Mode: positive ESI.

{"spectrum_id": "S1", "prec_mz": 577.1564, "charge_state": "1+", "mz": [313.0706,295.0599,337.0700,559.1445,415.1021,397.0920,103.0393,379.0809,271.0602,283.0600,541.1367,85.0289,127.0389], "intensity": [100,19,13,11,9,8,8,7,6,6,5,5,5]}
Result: Tentatively Vitexin 6''-(3-hydroxy-3-methylglutarate), CC(O)(CC(=O)O)CC(=O)OCC1OC(c2c(O)cc(O)c3c(=O)cc(-c4ccc(O)cc4)oc23)C(O)C(O)C1O or a related isomer (C27H28O14, [M+H]+). Retention time: 280 s.
Possible structures for C27H28O14 [M+H]+ (probability): Vitexin 6''-(3-hydroxy-3-methylglutarate), CC(O)(CC(=O)O)CC(=O)OCC1OC(c2c(O)cc(O)c3c(=O)cc(-c4ccc(O)cc4)oc23)C(O)C(O)C1O: 34%; none of these: 66%
Annotated peaks: 85.0289 = C4H5O2+; 103.0393 = C4H7O3+; 271.0602 = C15H11O5+; 283.0600 = C16H11O5+; 295.0599 = C17H11O5+; 313.0706 = C17H13O6+; 337.0700 = C19H13O6+; 379.0809 = C21H15O7+; 397.0920 = C21H17O8+; 415.1021 = C21H19O9+; 541.1367 = C27H25O12+; 559.1445 = C27H27O13+

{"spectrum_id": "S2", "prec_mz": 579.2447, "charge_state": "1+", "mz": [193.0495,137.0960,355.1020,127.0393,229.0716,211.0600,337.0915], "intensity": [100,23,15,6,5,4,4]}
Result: Best ion formula, uncertain: C29H39O12+. Retention time: 286 s.
Annotated peaks: 137.0960 = C9H13O+; 193.0495 = C10H9O4+; 211.0600 = C10H11O5+; 229.0716 = C10H13O6+; 337.0915 = C16H17O8+; 355.1020 = C16H19O9+

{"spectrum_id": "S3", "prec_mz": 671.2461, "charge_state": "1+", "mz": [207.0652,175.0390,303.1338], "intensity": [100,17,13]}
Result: Best ion formula, uncertain: C33H39N2O13+. This ion alone may not settle the call. Retention time: 282 s.
Annotated peaks: 175.0390 = C10H7O3+; 207.0652 = C11H11O4+; 303.1338 = C16H19N2O4+

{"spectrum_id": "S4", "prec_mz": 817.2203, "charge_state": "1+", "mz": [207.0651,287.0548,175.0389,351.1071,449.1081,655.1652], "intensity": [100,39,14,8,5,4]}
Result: Tentatively COc1cc(C=CC(=O)OCC2OC(Oc3cc(O)c4c(=O)c(OC5OC(CO)C(O)C(O)C5O)c(-c5ccc(O)cc5)oc4c3)C(O)C(O)C2O)cc(OC)c1O or a related isomer (C38H40O20, [M+H]+). Likely class: Flavonoids. Retention time: 276 s.
Possible structures for C38H40O20 [M+H]+ (probability): COc1cc(C=CC(=O)OCC2OC(Oc3cc(O)c4c(=O)c(OC5OC(CO)C(O)C(O)C5O)c(-c5ccc(O)cc5)oc4c3)C(O)C(O)C2O)cc(OC)c1O: 24%; COc1cc(C=CC(=O)OCC2OC(Oc3ccc(-c4oc5cc(O)cc(O)c5c(=O)c4OC4OC(CO)C(O)C(O)C4O)cc3)C(O)C(O)C2O)cc(OC)c1O: 13%; COc1cc(C=CC(=O)OC2C(COC3OC(CO)C(O)C(O)C3O)OC(Oc3cc4c(O)cc(=O)cc-4oc3-c3ccc(O)c(O)c3)C(O)C2O)cc(OC)c1O: 10%; COc1cc(C=CC(=O)OCC2OC(Oc3c(-c4ccc(O)cc4)oc4cc(OC5OC(CO)C(O)C(O)C5O)cc(O)c4c3=O)C(O)C(O)C2O)cc(OC)c1O: 9%; COc1cc(C=CC(=O)OC2C(Oc3c(-c4ccc(OC5OC(CO)C(O)C(O)C5O)cc4)oc4cc(O)cc(O)c4c3=O)OC(CO)C(O)C2O)cc(OC)c1O: 5%; none of these: 39%
Annotated peaks: 175.0389 = C10H7O3+; 207.0651 = C11H11O4+; 287.0548 = C15H11O6+; 351.1071 = C17H19O8+; 449.1081 = C21H21O11+; 655.1652 = C32H31O15+

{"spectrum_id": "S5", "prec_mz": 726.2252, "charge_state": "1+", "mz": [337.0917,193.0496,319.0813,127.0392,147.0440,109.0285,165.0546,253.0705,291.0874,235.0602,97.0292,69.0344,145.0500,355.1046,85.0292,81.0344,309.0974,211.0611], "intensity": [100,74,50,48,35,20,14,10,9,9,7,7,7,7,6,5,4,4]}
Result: Likely formula C32H36O18 ([M+NH4]+, ion C32H40NO18+). Retention time: 285 s.
Annotated peaks: 69.0344 = C4H5O+; 81.0344 = C5H5O+; 85.0292 = C4H5O2+; 97.0292 = C5H5O2+; 109.0285 = C6H5O2+; 147.0440 = C9H7O2+; 165.0546 = C9H9O3+; 193.0496 = C10H9O4+; 211.0611 = C10H11O5+; 235.0602 = C12H11O5+; 253.0705 = C12H13O6+; 291.0874 = C15H15O6+; 309.0974 = C15H17O7+; 319.0813 = C16H15O7+; 337.0917 = C16H17O8+

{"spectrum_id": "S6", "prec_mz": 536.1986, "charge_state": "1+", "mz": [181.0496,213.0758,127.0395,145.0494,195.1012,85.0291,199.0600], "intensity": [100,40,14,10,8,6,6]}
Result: Best ion formula, uncertain: C22H34NO14+. This scan alone may not settle the call. Retention time: 276 s.
Possible structures for C22H30O14 [M+NH4]+ (probability): COC(=O)c1cc(OC)c(OC2OC(COC(=O)CC(C)(O)CC(=O)O)C(O)C(O)C2O)c(OC)c1: 24%; none of these: 76%
Annotated peaks: 85.0291 = C4H5O2+; 181.0496 = C9H9O4+; 195.1012 = C11H15O3+; 199.0600 = C9H11O5+; 213.0758 = C10H13O5+

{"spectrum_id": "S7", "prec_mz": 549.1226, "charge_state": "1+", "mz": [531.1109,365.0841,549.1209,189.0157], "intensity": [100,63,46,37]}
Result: Best ion formula, uncertain: C23H26NaO14+. Retention time: 278 s.
Annotated peaks: 189.0157 = C8H6NaO4+; 365.0841 = C15H18NaO9+; 531.1109 = C23H24NaO13+; 549.1209 = precursor

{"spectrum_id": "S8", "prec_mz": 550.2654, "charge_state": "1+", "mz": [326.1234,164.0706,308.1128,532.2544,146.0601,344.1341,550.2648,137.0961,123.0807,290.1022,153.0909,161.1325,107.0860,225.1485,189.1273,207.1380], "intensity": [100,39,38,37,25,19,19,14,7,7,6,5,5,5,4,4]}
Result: Best ion formula, uncertain: C28H40NO10+. Retention time: 280 s.
Annotated peaks: 107.0860 = C8H11+; 123.0807 = C8H11O+; 137.0961 = C9H13O+; 146.0601 = C9H8NO+; 153.0909 = C9H13O2+; 161.1325 = C12H17+; 164.0706 = C9H10NO2+; 189.1273 = C13H17O+; 207.1380 = C13H19O2+; 225.1485 = C13H21O3+; 290.1022 = C15H16NO5+; 308.1128 = C15H18NO6+; 326.1234 = C15H20NO7+; 344.1341 = C15H22NO8+; 532.2544 = C28H38NO9+; 550.2648 = precursor

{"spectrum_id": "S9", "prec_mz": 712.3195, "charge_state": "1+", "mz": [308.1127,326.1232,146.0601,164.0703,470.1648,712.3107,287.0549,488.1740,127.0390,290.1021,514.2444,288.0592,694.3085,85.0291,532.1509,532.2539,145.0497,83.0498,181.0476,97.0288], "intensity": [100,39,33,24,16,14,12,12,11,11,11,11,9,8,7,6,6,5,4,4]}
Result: Low-mass fragments fit 85.0291 C4H5O2+. Retention time: 282 s.

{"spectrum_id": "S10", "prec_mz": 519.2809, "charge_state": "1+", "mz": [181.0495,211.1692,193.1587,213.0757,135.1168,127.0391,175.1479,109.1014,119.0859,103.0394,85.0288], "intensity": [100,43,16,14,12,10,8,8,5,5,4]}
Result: Best ion formula, uncertain: C25H43O11+. Retention time: 276 s.
Annotated peaks: 85.0288 = C4H5O2+; 103.0394 = C4H7O3+; 109.1014 = C8H13+; 119.0859 = C9H11+; 135.1168 = C10H15+; 175.1479 = C13H19+; 181.0495 = C9H9O4+; 193.1587 = C13H21O+; 211.1692 = C13H23O2+; 213.0757 = C10H13O5+

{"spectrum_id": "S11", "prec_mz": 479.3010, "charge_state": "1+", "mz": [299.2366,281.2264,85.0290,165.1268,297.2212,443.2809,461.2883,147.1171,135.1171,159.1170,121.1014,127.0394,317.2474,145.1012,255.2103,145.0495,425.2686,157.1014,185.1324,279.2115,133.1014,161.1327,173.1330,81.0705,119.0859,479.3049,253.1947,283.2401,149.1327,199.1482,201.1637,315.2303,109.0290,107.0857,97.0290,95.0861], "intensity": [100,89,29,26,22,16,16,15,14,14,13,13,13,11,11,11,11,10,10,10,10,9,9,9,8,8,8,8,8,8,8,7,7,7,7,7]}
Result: Best ion formula, uncertain: C27H43O7+. Retention time: 286 s.
Annotated peaks: 81.0705 = C6H9+; 85.0290 = C4H5O2+; 95.0861 = C7H11+; 97.0290 = C5H5O2+; 107.0857 = C8H11+; 109.0290 = C6H5O2+; 119.0859 = C9H11+; 121.1014 = C9H13+; 133.1014 = C10H13+; 135.1171 = C10H15+; 145.1012 = C11H13+; 147.1171 = C11H15+; 149.1327 = C11H17+; 157.1014 = C12H13+; 159.1170 = C12H15+; 161.1327 = C12H17+; 165.1268 = C11H17O+; 173.1330 = C13H17+; 185.1324 = C14H17+; 199.1482 = C15H19+; 201.1637 = C15H21+; 253.1947 = C19H25+; 255.2103 = C19H27+; 281.2264 = C21H29+; 297.2212 = C21H29O+; 299.2366 = C21H31O+; 317.2474 = C21H33O2+; 425.2686 = C27H37O4+; 443.2809 = C27H39O5+; 461.2883 = C27H41O6+; 479.3049 = precursor

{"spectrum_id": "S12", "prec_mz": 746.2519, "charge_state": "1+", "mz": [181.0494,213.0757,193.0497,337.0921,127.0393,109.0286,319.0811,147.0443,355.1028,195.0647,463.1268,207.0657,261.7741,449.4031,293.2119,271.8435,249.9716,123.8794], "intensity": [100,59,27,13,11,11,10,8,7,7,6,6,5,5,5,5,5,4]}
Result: Low-mass fragments fit 109.0286 C6H5O2+. Retention time: 281 s.

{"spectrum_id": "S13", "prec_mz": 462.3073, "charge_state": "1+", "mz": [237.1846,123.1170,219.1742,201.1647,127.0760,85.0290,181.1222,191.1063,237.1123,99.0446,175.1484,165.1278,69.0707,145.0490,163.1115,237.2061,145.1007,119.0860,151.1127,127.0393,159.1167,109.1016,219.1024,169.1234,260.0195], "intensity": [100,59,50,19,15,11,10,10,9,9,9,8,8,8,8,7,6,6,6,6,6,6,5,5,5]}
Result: Likely formula C23H40O8 ([M+NH4]+, ion C23H44NO8+). This scan alone may not settle the call. Retention time: 287 s.
Annotated peaks: 69.0707 = C5H9+; 85.0290 = C4H5O2+; 99.0446 = C5H7O2+; 109.1016 = C8H13+; 119.0860 = C9H11+; 123.1170 = C9H15+; 127.0760 = C7H11O2+; 145.1007 = C11H13+; 151.1127 = C10H15O+; 159.1167 = C12H15+; 163.1115 = C11H15O+; 165.1278 = C11H17O+; 169.1234 = C10H17O2+; 175.1484 = C13H19+; 181.1222 = C11H17O2+; 191.1063 = C12H15O2+; 201.1647 = C15H21+; 219.1024 = C13H15O3+; 219.1742 = C15H23O+; 237.1123 = C13H17O4+; 237.1846 = C15H25O2+

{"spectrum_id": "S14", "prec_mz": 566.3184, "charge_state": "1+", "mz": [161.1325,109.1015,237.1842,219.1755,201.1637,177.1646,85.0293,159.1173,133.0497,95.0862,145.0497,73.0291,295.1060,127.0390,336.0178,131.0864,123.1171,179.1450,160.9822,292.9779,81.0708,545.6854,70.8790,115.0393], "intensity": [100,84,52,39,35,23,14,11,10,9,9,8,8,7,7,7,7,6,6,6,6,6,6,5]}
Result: Best ion formula, uncertain: C26H48NO12+. Retention time: 277 s.
Annotated peaks: 73.0291 = C3H5O2+; 81.0708 = C6H9+; 85.0293 = C4H5O2+; 95.0862 = C7H11+; 109.1015 = C8H13+; 115.0393 = C5H7O3+; 123.1171 = C9H15+; 131.0864 = C10H11+; 133.0497 = C5H9O4+; 159.1173 = C12H15+; 161.1325 = C12H17+; 177.1646 = C13H21+; 201.1637 = C15H21+; 219.1755 = C15H23O+; 237.1842 = C15H25O2+

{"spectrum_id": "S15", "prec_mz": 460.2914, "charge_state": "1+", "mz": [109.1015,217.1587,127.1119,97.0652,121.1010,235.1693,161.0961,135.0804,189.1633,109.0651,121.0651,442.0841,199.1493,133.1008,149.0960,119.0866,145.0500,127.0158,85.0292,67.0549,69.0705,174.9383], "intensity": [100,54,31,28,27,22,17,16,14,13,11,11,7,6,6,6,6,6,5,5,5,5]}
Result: Best ion formula, uncertain: C23H42NO8+. This scan alone may not settle the call. Retention time: 284 s.
Annotated peaks: 67.0549 = C5H7+; 69.0705 = C5H9+; 85.0292 = C4H5O2+; 97.0652 = C6H9O+; 109.0651 = C7H9O+; 109.1015 = C8H13+; 119.0866 = C9H11+; 121.0651 = C8H9O+; 121.1010 = C9H13+; 127.1119 = C8H15O+; 133.1008 = C10H13+; 135.0804 = C9H11O+; 149.0960 = C10H13O+; 161.0961 = C11H13O+; 189.1633 = C14H21+; 199.1493 = C15H19+; 217.1587 = C15H21O+; 235.1693 = C15H23O2+

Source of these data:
Sample origin: Huernia zebrina
Mass spectrometer: Orbitrap Fusion
Material: leaf
Setting: botanical garden, adult live plants
Dataset: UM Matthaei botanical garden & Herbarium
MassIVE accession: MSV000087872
